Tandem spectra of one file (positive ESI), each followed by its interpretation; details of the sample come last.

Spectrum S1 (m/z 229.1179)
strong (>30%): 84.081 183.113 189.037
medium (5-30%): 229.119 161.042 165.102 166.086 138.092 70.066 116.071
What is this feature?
Ion C10H17N2O4+, likely [M+H]+ of C10H16N2O4; structure open. Likely class: Carboxylic acids and derivatives. Retention time: 292 s.
Structure candidates for C10H16N2O4 [M+H]+, most likely first: 0.13 2-amino-6-{[(prop-2-yn-1-yloxy)carbonyl]amino}hexanoic acid, C#CCOC(=O)NCCCCC(N)C(=O)O; 0.06 2-amino-6-(2,5-dioxopyrrolidin-1-yl)hexanoic acid, NC(CCCCN1C(=O)CCC1=O)C(=O)O; 0.81 something else
Annotated peaks: 229.119 C10H17N2O4+ (precursor); 183.113 C9H15N2O2+ (CH2O2 lost); 166.086 C9H12NO2+ (CH5NO2 lost); 165.102 C9H13N2O+ (CH2O2 + H2O lost); 138.092 C8H12NO+ (C2H5NO3 lost); 116.071 C5H10NO2+ (C5H7NO2 lost); 84.081 C5H10N+ (C5H7NO4 lost); 70.066 C4H8N+ (C6H9NO4 lost)

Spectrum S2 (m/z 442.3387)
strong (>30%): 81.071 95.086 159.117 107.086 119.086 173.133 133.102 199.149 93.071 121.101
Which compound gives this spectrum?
Ion formula probably C29H45O3+. The selected precursor is its M+1 isotope peak. Retention time: 296 s.

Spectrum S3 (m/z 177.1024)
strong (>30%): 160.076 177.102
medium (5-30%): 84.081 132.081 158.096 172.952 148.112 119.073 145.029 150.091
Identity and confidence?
Ion C10H13N2O+, likely [M+H]+ of C10H12N2O; structure open. Retention time: 36 s.
Annotated peaks: 177.102 C10H13N2O+ (precursor); 160.076 C10H10NO+ (NH3 lost); 150.091 C9H12NO+ (HCN lost); 132.081 C9H10N+ (CH3NO lost); 84.081 C5H10N+ (C5H3NO lost)

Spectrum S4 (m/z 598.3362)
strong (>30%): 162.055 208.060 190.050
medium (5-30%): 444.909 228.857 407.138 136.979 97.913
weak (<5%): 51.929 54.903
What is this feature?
Ranked ion formulas (unconfirmed): C27H53NO11P+ (score 0.19, explains 62%). Retention time: 320 s.

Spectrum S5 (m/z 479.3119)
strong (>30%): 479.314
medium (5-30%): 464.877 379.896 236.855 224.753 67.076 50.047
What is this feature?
The ion is C29H44NaO4+. Another ion of the same compound would help confirm this. Retention time: 381 s.

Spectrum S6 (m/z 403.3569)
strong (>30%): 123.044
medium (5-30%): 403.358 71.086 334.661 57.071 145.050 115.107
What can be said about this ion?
Ion formula probably C27H47O2+. A better scan would help confirm this. Retention time: 432 s.
Structure candidates for C27H46O2 [M+H]+, most likely first: 0.09 2-octyldodecyl benzoate, CCCCCCCCCCC(CCCCCCCC)COC(=O)c1ccccc1; 0.06 icosyl benzoate, CCCCCCCCCCCCCCCCCCCCOC(=O)c1ccccc1; 0.04 3-henicos-1-enylbenzene-1,2-diol, CCCCCCCCCCCCCCCCCCCC=Cc1cccc(O)c1O; 0.81 something else
Annotated peaks: 403.358 C27H47O2+ (precursor); 123.044 C7H7O2+; 71.086 C5H11+; 57.071 C4H9+

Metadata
Organism: Rattus norvegicus
Instrument: Q Exactive
Latitude and longitude as deposited: 42.06 N, 87.67 W
Time: time point 1
Strain: Sprague Dawley
Method: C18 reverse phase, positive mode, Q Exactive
Treatment: prebiotic diet (GOS and polydextrose)
Extract: methanol-water methanol-water (1:1)
Material: feces
Project: ONR Primary - Stool and Plasma
Keywords: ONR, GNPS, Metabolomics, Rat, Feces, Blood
